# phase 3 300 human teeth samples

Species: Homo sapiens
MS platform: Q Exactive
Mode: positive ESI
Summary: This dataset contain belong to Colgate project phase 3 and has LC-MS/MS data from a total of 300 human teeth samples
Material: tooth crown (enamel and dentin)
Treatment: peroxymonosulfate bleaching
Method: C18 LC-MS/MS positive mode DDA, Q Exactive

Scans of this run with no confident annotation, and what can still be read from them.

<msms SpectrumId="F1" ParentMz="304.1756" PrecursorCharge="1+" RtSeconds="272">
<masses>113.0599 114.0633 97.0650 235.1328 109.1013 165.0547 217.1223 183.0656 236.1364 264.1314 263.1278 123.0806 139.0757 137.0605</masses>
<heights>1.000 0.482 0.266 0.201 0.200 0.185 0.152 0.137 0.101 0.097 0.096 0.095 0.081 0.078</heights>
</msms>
Ion formula probably C14H26NO6+.

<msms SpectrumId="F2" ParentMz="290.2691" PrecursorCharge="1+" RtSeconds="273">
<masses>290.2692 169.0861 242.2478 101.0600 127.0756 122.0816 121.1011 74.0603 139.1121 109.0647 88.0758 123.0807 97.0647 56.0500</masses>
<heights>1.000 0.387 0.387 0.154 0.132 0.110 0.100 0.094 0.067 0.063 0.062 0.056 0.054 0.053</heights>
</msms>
Likely formula C16H35NO3 ([M+H]+, ion C16H36NO3+).
Candidates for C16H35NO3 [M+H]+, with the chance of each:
0.21 N,N-bis(2-hydroxyethyl)dodecan-1-amine oxide, CCCCCCCCCCCC[N+]([O-])(CCO)CCO
0.79 something else

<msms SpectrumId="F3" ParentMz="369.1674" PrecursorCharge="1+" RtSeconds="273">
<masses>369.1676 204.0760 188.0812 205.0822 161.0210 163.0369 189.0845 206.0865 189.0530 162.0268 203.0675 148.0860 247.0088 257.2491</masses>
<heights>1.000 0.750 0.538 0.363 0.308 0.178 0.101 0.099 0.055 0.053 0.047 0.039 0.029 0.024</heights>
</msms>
Likely formula C20H26O5 ([M+Na]+, ion C20H26NaO5+).

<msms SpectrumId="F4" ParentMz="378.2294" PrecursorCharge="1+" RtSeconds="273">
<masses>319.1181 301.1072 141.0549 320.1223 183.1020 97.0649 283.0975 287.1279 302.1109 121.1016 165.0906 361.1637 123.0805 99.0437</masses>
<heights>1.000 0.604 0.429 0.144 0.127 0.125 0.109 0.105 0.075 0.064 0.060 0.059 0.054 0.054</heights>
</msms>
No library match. No formula scored well. By mass alone: 141.0549 C7H9O3+, 121.1016 C9H13+.

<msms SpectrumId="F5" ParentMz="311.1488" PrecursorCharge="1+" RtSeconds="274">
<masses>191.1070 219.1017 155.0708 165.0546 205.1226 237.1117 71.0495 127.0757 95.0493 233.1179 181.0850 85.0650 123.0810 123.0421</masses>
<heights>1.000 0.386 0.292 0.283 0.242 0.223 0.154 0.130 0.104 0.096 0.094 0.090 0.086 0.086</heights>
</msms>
Ion formula probably C16H23O6+.

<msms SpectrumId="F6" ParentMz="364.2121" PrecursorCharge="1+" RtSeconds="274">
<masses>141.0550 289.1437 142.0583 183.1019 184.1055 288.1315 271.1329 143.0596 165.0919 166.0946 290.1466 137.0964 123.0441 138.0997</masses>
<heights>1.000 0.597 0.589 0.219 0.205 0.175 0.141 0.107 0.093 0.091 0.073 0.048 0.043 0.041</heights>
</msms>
Likely formula C20H26O5 ([M+NH4]+, ion C20H30NO5+).

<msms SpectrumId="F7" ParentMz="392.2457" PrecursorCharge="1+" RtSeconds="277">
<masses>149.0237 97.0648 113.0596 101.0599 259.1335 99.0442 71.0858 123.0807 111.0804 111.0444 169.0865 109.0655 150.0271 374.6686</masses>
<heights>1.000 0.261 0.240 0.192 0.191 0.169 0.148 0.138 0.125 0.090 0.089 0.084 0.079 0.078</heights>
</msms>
Ion formula probably C22H34NO5+. This scan alone may not settle the call.

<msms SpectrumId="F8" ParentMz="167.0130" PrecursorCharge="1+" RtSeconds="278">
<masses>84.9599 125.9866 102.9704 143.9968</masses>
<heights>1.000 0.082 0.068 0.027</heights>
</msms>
Probably not a sample metabolite as such: calcium adduct ion, CaC5H7N2O2+.
